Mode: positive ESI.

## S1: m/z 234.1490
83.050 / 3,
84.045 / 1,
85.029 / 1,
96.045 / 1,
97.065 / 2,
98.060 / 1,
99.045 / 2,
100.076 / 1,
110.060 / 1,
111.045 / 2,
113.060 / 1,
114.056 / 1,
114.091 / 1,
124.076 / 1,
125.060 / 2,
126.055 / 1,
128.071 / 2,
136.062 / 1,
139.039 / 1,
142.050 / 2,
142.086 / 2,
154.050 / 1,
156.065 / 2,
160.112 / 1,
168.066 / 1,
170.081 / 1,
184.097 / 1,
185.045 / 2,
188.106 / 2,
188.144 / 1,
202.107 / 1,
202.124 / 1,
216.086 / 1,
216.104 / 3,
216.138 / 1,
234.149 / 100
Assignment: Ion formula probably C14H20NO2+. RT = 41 s.
Peaks: 83.050 C5H7O+ | 84.045 C4H6NO+ | 85.029 C4H5O2+ | 96.045 C5H6NO+ | 97.065 C6H9O+ | 98.060 C5H8NO+ | 99.045 C5H7O2+ | 100.076 C5H10NO+ | 110.060 C6H8NO+ | 111.045 C6H7O2+ | 113.060 C6H9O2+ | 114.056 C5H8NO2+ | 114.091 C6H12NO+ | 124.076 C7H10NO+ | 125.060 C7H9O2+ | 126.055 C6H8NO2+ | 128.071 C6H10NO2+ | 142.086 C7H12NO2+ loss of C7H8 | 160.112 C11H14N+ loss of C3H6O2 | 188.144 C13H18N+ loss of CH2O2 | 202.124 C13H16NO+ loss of CH4O | 216.138 C14H18NO+ loss of H2O | 234.149 precursor

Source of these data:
Source given for the study: environmental samples
Acquired on: Q Exactive
Preparation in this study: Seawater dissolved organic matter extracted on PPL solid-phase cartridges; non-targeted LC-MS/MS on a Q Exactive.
Extract: PPL solid-phase extraction
Material: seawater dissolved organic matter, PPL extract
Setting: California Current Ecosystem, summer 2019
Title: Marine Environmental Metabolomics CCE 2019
